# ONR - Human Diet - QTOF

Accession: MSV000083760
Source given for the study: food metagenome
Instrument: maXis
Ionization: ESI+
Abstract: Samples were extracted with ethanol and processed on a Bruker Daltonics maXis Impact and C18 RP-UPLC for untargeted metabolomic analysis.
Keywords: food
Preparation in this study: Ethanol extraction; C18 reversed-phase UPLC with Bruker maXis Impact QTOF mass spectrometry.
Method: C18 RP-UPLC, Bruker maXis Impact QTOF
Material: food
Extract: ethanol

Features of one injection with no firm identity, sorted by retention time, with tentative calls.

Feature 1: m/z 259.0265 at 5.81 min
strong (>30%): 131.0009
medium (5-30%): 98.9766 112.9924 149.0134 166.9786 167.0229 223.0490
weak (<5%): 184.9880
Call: Reads as metal adduct ion.

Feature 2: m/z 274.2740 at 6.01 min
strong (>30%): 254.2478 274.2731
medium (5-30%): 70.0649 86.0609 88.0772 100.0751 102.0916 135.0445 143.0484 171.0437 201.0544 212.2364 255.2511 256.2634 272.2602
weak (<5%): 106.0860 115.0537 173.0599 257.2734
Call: Ion formula C16H36NO2+; adduct and structure open.

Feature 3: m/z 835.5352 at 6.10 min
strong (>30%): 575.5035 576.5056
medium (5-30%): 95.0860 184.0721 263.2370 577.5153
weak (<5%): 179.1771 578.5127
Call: A weak lead: PI 34:2, C43H79O13P, [M+H]+.
Peak formulas, by exact mass: 575.5035: C37H67O4+; 263.2370: C18H31O+; 95.0860: C7H11+

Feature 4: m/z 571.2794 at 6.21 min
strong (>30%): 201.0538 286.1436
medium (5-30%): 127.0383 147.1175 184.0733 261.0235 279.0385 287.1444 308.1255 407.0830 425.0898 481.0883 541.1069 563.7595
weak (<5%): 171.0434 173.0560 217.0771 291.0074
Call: Ion formula C34H39N2O6+; adduct and structure open. This scan alone may not settle the call.
Peak formulas, by exact mass: 286.1436: C17H20NO3+; 201.0538: C12H9O3+; 184.0733: C9H12O4+•; 173.0560: C6H9N2O4+; 171.0434: C11H7O2+; 147.1175: C11H15+; 127.0383: C6H7O3+

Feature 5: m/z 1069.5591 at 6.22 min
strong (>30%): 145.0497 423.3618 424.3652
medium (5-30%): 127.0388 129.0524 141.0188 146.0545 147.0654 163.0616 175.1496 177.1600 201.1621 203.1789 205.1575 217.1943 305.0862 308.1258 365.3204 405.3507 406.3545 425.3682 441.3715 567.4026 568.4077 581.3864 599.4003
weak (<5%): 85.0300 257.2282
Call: Likely Soyasaponin bg, CC1=C(O)C(=O)CC(OC2CC(C)(C)CC3C4=CCC5C6(C)CCC(OC7OC(C(=O)O)C(O)C(O)C7OC7OC(CO)C(O)C(O)C7OC7OC(C)C(O)C(O)C7O)C(C)(CO)C6CCC5(C)C4(C)CCC23C)O1 or a close isomer (C54H84O21, [M+H]+).
Possible structures for C54H84O21 [M+H]+ (probability): Soyasaponin bg, CC1=C(O)C(=O)CC(OC2CC(C)(C)CC3C4=CCC5C6(C)CCC(OC7OC(C(=O)O)C(O)C(O)C7OC7OC(CO)C(O)C(O)C7OC7OC(C)C(O)C(O)C7O)C(C)(CO)C6CCC5(C)C4(C)CCC23C)O1: 0.70; none of these: 0.30
Peak formulas, by exact mass: 599.4003: C29H59O12+; 441.3715: C30H49O2+; 423.3618: C30H47O+; 405.3507: C30H45+; 365.3204: C27H41+; 308.1258: C16H20O6+•; 305.0862: C12H17O9+; 217.1943: C16H25+; 203.1789: C15H23+; 147.0654: C6H11O4+; 145.0497: C6H9O4+; 141.0188: C6H5O4+; 127.0388: C6H7O3+

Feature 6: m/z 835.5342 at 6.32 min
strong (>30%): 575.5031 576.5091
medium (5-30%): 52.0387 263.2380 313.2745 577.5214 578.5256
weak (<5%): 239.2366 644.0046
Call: A weak lead: PI 34:2, C43H79O13P, [M+H]+.
Peak formulas, by exact mass: 575.5031: C37H67O4+; 313.2745: C19H37O3+; 239.2366: C16H31O+

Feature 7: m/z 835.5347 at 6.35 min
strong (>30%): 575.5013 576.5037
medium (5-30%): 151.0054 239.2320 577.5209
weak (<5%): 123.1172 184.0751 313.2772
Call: A weak lead: PI 34:2, C43H79O13P, [M+H]+.
Peak formulas, by exact mass: 577.5209: C37H69O4+; 575.5013: C37H67O4+; 123.1172: C9H15+

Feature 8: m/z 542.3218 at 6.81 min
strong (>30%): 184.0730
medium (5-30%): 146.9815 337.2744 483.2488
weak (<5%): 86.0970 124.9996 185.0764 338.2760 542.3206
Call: Best ion formula, uncertain: C26H50NNaO7P+. Class: Glycerophospholipids.
Peak formulas, by exact mass: 542.3206: precursor; 483.2488: C23H41NaO7P+ loss of C3H9N; 337.2744: C21H37O3+; 146.9815: C2H5NaO4P+; 86.0970: C5H12N+

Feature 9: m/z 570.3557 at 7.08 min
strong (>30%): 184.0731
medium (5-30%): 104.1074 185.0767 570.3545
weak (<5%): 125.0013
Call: Probably LPC 22:5, C30H52NO7P, as [M+H]+.
Peak formulas, by exact mass: 570.3545: precursor; 184.0731: C5H15NO4P+; 104.1074: C5H14NO+

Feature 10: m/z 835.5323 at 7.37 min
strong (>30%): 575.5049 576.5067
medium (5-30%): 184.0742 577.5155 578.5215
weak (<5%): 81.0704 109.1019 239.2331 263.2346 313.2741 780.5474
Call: Probably PI 34:2, C43H79O13P, as [M+H]+. This ion alone may not settle the call.
Peak formulas, by exact mass: 575.5049: C37H67O4+; 313.2741: C19H37O3+; 109.1019: C8H13+; 81.0704: C6H9+

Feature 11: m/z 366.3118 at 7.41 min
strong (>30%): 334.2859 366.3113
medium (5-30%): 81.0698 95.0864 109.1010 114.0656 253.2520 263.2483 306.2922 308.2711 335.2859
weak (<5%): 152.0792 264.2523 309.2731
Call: Best ion formula, uncertain: C21H40N3O2+.
Peak formulas, by exact mass: 366.3113: precursor; 334.2859: C20H36N3O+ loss of CH4O; 263.2483: C17H31N2+; 253.2520: C17H33O+; 114.0656: C4H8N3O+; 109.1010: C8H13+; 95.0864: C7H11+; 81.0698: C6H9+

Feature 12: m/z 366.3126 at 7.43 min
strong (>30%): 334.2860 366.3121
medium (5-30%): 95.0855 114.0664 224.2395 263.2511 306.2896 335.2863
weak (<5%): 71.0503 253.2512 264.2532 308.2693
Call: Likely formula C21H39N3O2 ([M+H]+, ion C21H40N3O2+).
Peak formulas, by exact mass: 366.3121: precursor; 334.2860: C20H36N3O+ loss of CH4O; 308.2693: C18H34N3O+ loss of C3H6O; 306.2896: C19H36N3+ loss of C2H4O2; 114.0664: C4H8N3O+; 95.0855: C7H11+

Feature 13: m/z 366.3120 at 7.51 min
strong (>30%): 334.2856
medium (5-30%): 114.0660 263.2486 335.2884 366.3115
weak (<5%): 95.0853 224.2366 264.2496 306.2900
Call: Likely formula C21H39N3O2 ([M+H]+, ion C21H40N3O2+).
Peak formulas, by exact mass: 366.3115: precursor; 334.2856: C20H36N3O+ loss of CH4O; 263.2486: C17H31N2+; 114.0660: C4H8N3O+

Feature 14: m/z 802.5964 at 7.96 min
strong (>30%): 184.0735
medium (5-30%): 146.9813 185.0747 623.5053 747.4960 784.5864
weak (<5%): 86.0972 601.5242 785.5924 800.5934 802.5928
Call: Likely formula C44H84NO9P ([M+H]+, ion C44H85NO9P+).
Peak formulas, by exact mass: 802.5928: precursor; 784.5864: C44H83NO8P+ loss of H2O; 623.5053: C41H67O4+; 184.0735: C5H15NO4P+

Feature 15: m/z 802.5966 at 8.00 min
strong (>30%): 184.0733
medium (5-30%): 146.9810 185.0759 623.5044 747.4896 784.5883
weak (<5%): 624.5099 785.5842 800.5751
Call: Likely formula C44H84NO9P ([M+H]+, ion C44H85NO9P+). Class: Glycerophospholipids.
Peak formulas, by exact mass: 623.5044: C41H67O4+; 184.0733: C5H15NO4P+

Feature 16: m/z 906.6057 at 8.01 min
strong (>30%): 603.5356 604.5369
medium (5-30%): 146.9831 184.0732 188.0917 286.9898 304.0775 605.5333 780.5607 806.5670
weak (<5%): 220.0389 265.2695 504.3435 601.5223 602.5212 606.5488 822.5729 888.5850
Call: [M+H]+ of C47H88NO13P; a weak lead is CCCCCC=CCC=CCCCCCCCC(=O)OC(COC(=O)CCCCCCCCCCCCCCCCC)COP(=O)(O)OCCNCC1(O)OCC(O)C(O)C1O or something close to it. Class: Glycerophospholipids.
Possible structures for C47H88NO13P [M+H]+ (probability): CCCCCC=CCC=CCCCCCCCC(=O)OC(COC(=O)CCCCCCCCCCCCCCCCC)COP(=O)(O)OCCNCC1(O)OCC(O)C(O)C1O: 0.29; none of these: 0.71
Peak formulas, by exact mass: 780.5607: C44H78NO10+; 605.5333: C35H73O7+; 603.5356: C39H71O4+; 504.3435: C26H51NO6P+; 188.0917: C8H14NO4+; 184.0732: C5H15NO4P+

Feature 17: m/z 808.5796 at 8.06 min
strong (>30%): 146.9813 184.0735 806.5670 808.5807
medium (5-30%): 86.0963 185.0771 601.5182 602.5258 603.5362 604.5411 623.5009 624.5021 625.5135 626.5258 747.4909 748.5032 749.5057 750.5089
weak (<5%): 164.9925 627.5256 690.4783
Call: Neutral losses: C3H9N to 749.5057. Fragments with one fitting formula: 86.0963 C5H12N+.

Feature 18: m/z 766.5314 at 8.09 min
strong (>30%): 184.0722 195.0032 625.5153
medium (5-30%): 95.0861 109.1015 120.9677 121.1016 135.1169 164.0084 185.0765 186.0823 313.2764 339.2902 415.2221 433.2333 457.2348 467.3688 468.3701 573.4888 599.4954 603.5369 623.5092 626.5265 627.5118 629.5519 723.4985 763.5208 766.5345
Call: Fragments with one fitting formula: 135.1169 C10H15+, 121.1016 C9H13+, 109.1015 C8H13+, 95.0861 C7H11+.

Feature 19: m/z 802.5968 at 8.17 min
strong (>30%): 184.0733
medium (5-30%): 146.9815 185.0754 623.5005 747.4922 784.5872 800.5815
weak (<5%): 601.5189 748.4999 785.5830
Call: Likely formula C44H84NO9P ([M+H]+, ion C44H85NO9P+). Class: Glycerophospholipids.
Peak formulas, by exact mass: 784.5872: C44H83NO8P+ loss of H2O; 623.5005: C34H72O7P+; 601.5189: C39H69O4+; 184.0733: C5H15NO4P+
